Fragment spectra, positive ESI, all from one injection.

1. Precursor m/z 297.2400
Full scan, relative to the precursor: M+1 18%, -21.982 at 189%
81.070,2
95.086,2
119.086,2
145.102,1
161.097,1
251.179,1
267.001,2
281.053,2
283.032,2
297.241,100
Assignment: Likely siloxane background ion. This scan alone may not settle the call. tR 619 s. CE 35.

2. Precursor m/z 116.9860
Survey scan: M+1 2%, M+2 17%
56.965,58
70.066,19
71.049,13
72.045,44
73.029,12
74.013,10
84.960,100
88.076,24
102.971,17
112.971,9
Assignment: Likely inorganic or metal-containing ion. This scan alone may not settle the call. tR 619 s. CE 35.

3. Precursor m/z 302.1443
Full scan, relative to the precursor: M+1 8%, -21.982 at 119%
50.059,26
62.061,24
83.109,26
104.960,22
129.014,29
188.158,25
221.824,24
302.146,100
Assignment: Tentative composition C16H22NaO4+. The selected precursor is its M+1 isotope peak. tR 620 s. CE 35.

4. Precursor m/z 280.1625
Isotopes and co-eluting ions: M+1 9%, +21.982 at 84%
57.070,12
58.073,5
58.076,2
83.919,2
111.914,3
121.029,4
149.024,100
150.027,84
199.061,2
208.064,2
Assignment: Ion C16H23O4+, likely [M+H]+ of C16H22O4; structure open. Likely class: Benzene and substituted derivatives. The selected precursor is its M+1 isotope peak. tR 620 s. CE 35.

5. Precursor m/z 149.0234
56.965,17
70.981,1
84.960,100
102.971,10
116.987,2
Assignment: Composition C8H5O3+; not identified further. Possibly formed in the source. Some main peaks are unassigned, so the spectrum may be mixed. The spectrum may be mixed. tR 620 s. CE 35.

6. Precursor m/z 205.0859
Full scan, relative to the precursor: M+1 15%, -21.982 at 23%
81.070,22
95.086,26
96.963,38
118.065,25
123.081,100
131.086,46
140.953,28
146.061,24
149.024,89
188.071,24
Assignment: [M+H-H2O]+ of C12H14O4; best candidate, uncertain: Monobutyl phthalate, CCCCOC(=O)c1ccccc1C(=O)O. Likely class: Benzene and substituted derivatives. tR 620 s. CE 35.
Chance of each structure for C12H14O4 [M+H-H2O]+: Monobutyl phthalate, CCCCOC(=O)c1ccccc1C(=O)O, p=55%; Diethyl phthalate, CCOC(=O)c1ccccc1C(=O)OCC, p=4%; none of these, p=41%
Peaks: m/z 149.024 C8H5O3+ loss of C4H8; m/z 131.086 C10H11+ loss of C2H2O3; m/z 123.081 C8H11O+ loss of C4H2O2; m/z 81.070 C6H9+ loss of C6H4O3

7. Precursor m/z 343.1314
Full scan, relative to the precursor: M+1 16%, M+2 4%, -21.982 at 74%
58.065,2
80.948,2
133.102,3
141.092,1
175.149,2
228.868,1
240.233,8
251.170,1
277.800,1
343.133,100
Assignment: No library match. No formula scored well. Low-mass fragments fit 141.092 C8H13O2+, 133.102 C10H13+, 58.065 C3H8N+. tR 621 s. CE 35.

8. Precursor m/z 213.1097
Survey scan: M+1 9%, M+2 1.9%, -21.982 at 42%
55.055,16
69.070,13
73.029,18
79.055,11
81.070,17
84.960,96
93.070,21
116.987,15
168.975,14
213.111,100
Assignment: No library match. No formula scored well. Low-mass fragments fit 73.029 C3H5O2+, 69.070 C5H9+, 55.055 C4H7+. tR 621 s. CE 35.

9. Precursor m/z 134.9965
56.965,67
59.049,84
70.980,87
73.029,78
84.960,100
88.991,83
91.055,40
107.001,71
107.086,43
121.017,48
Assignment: Likely metal adduct ion. The spectrum may be mixed. tR 621 s. CE 35.

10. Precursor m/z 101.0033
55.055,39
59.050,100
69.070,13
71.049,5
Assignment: Composition C2H6NaOS+; not identified further. This ion alone may not settle the call. Some main peaks are unassigned, so the spectrum may be mixed. The spectrum may be mixed. tR 622 s. CE 35.

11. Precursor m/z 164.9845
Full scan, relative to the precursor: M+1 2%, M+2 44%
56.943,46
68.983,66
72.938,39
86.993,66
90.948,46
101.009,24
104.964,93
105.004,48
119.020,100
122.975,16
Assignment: Likely inorganic or metal-containing ion. tR 622 s. CE 35.

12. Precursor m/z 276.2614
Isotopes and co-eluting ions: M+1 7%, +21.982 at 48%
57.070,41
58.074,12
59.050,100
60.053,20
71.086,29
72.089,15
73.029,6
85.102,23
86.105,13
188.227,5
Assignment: Ion C16H35O3+, likely [M+H]+ of C16H34O3; structure open. The selected precursor is its M+1 isotope peak. tR 622 s. CE 35.

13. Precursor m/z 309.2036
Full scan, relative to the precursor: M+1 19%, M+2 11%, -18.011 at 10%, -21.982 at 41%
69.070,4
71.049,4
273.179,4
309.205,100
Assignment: [M+Na]+ of C16H30O4; best candidate, uncertain: 2,2,4-Trimethyl-1,3-pentadienol diisobutyrate, CC(C)C(=O)OCC(C)(C)C(OC(=O)C(C)C)C(C)C. tR 622 s. CE 35.
Chance of each structure for C16H30O4 [M+Na]+: 2,2,4-Trimethyl-1,3-pentadienol diisobutyrate, CC(C)C(=O)OCC(C)(C)C(OC(=O)C(C)C)C(C)C, p=68%; none of these, p=32%
Peaks: m/z 309.205 C16H30NaO4+ precursor; m/z 71.049 C4H7O+; m/z 69.070 C5H9+

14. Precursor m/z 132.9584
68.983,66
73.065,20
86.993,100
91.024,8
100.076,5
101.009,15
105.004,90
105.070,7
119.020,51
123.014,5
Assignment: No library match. No formula scored well. The spectrum may be mixed. tR 623 s. CE 35.

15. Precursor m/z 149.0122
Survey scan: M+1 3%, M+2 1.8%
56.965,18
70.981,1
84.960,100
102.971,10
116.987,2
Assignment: Reads as calcium adduct ion (CaC3H9O4+). tR 623 s. CE 35.

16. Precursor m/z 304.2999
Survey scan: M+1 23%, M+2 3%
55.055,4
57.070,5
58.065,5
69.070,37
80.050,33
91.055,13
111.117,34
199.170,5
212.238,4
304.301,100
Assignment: [M]+ of C21H38N; probably Cetylpyridinium, CCCCCCCCCCCCCCCC[n+]1ccccc1 or a near isomer. Likely class: Pyridines and derivatives. tR 623 s. CE 35.
Chance of each structure for C21H38N [M]+: Cetylpyridinium, CCCCCCCCCCCCCCCC[n+]1ccccc1, p=79%; Benzododecinium, CCCCCCCCCCCC[N+](C)(C)Cc1ccccc1, p=3%; none of these, p=18%
Peaks: m/z 304.301 C21H38N+ precursor; m/z 212.238 C14H30N+ loss of C7H8; m/z 111.117 C8H15+ loss of C13H23N; m/z 91.055 C7H7+; m/z 80.050 C5H6N+; m/z 69.070 C5H9+; m/z 58.065 C3H8N+; m/z 57.070 C4H9+; m/z 55.055 C4H7+

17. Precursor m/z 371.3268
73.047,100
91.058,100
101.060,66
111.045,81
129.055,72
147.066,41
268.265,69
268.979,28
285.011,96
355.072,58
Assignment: Likely siloxane background ion. The spectrum may be mixed. tR 624 s. CE 35.

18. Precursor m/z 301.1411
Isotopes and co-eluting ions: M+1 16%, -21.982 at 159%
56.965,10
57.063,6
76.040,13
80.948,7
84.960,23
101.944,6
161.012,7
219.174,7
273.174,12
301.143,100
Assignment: Tentative composition C16H22NaO4+. This scan alone may not settle the call. tR 625 s. CE 35.

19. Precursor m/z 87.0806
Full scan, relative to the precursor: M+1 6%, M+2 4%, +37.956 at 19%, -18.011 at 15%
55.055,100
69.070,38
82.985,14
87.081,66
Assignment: Ion C5H11O+, likely [M+H]+ of C5H10O; structure open. tR 626 s. CE 35.
Chance of each structure for C5H10O [M+H]+: 3-Pentanone, CCC(=O)CC, p=32%; Isovaleraldehyde, CC(C)CC=O, p=13%; 2-methylbutanal, CCC(C)C=O, p=10%; none of these, p=45%
Peaks: m/z 87.081 C5H11O+ precursor; m/z 69.070 C5H9+ loss of H2O; m/z 55.055 C4H7+ loss of CH4O

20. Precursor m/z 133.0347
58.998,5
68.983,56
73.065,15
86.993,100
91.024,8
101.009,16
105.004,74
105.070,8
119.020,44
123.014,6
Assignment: Reads as magnesium adduct ion (MgC3H9O4+). The spectrum may be mixed. tR 626 s. CE 35.

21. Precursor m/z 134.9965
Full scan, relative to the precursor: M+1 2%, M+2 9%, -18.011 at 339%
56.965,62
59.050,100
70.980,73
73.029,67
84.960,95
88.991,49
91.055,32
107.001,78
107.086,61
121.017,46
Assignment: Likely metal adduct ion. tR 627 s. CE 35.

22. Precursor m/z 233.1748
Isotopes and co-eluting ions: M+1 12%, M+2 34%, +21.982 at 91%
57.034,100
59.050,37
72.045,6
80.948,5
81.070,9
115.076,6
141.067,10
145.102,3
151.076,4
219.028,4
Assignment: Composition C12H25O4+; not identified further. This scan alone may not settle the call. tR 627 s. CE 35.
Peaks: m/z 115.076 C6H11O2+ loss of C6H14O2; m/z 81.070 C6H9+ loss of C6H16O4; m/z 59.050 C3H7O+ loss of C9H18O3; m/z 57.034 C3H5O+ loss of C9H20O3

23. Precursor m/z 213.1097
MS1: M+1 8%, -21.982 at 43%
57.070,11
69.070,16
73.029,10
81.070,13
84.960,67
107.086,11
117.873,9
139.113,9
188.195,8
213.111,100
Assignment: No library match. No formula scored well. Low-mass fragments fit 73.029 C3H5O2+, 69.070 C5H9+, 57.070 C4H9+. tR 627 s. CE 35.

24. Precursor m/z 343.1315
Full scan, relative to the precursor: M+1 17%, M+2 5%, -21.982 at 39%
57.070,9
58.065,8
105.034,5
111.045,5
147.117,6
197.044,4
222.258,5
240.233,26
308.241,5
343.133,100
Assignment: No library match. No formula scored well. Low-mass fragments fit 147.117 C11H15+, 111.045 C6H7O2+, 58.065 C3H8N+, 57.070 C4H9+. tR 627 s. CE 35.

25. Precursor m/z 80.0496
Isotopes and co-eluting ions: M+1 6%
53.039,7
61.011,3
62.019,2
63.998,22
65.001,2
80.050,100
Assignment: Tentative composition C5H6N+. tR 627 s. CE 35.

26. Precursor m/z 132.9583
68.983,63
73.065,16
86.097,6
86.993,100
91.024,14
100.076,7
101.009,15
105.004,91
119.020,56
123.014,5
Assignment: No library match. No formula scored well. The spectrum may be mixed. tR 628 s. CE 35.

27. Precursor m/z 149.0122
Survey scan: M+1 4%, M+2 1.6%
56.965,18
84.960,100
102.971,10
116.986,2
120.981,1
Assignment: Reads as calcium adduct ion (CaC3H9O4+). tR 628 s. CE 35.

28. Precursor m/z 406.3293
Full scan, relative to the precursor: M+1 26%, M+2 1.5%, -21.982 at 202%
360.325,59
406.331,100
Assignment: Composition C23H45NNaO3+; not identified further. This scan alone may not settle the call. tR 629 s. CE 35.
Chance of each structure for C23H45NO3 [M+Na]+: Serinolamide A, CCCCCCCCCCCCCC=CCCC(=O)N(C)C(CO)COC, p=12%; 11-(dodecanoylamino)undecanoic acid, CCCCCCCCCCCC(=O)NCCCCCCCCCCC(=O)O, p=4%; none of these, p=84%
Peaks: m/z 406.331 C23H45NNaO3+ precursor; m/z 360.325 C22H43NNaO+ loss of CH2O2

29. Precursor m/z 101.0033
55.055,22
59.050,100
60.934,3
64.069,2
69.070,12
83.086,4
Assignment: Composition C2H6NaOS+; not identified further. This ion alone may not settle the call. Some main peaks are unassigned, so the spectrum may be mixed. The spectrum may be mixed. tR 629 s. CE 35.

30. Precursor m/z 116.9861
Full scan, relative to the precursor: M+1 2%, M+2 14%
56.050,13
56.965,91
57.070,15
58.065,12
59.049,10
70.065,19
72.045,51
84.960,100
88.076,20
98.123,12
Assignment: Likely inorganic or metal-containing ion. This scan alone may not settle the call. tR 630 s. CE 35.

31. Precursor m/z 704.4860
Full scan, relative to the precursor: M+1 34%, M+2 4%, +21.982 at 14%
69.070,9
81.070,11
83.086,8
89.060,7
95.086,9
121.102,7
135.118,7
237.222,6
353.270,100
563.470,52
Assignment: Tentative composition C37H71NO9P+. Likely class: Glycerophospholipids. tR 630 s. CE 35.
Peaks: m/z 563.470 C35H63O5+ loss of C2H8NO4P; m/z 353.270 C21H37O4+; m/z 237.222 C16H29O+; m/z 135.118 C10H15+; m/z 121.102 C9H13+; m/z 95.086 C7H11+; m/z 83.086 C6H11+; m/z 81.070 C6H9+; m/z 69.070 C5H9+

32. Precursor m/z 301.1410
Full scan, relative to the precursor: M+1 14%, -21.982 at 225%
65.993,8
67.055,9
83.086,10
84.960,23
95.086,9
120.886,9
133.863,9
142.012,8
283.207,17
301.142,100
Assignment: Tentative composition C16H22NaO4+. This scan alone may not settle the call. tR 631 s. CE 35.

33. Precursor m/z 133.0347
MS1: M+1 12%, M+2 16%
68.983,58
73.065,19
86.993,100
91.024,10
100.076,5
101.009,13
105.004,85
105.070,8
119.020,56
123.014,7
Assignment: Reads as magnesium adduct ion (MgC3H9O4+). tR 632 s. CE 35.

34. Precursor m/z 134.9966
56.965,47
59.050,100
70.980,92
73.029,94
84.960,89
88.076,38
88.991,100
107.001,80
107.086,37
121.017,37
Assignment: Likely metal adduct ion. This scan alone may not settle the call. The spectrum may be mixed. tR 632 s. CE 35.

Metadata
Organism or sample type: Vibrio cholerae
Mass spectrometer: Thermo Fusion Orbitrap
This injection: material: bacterial cells; method: rp pos; strain: N16961 background; genotype: wild type; sample source: Bacterial origin
Study: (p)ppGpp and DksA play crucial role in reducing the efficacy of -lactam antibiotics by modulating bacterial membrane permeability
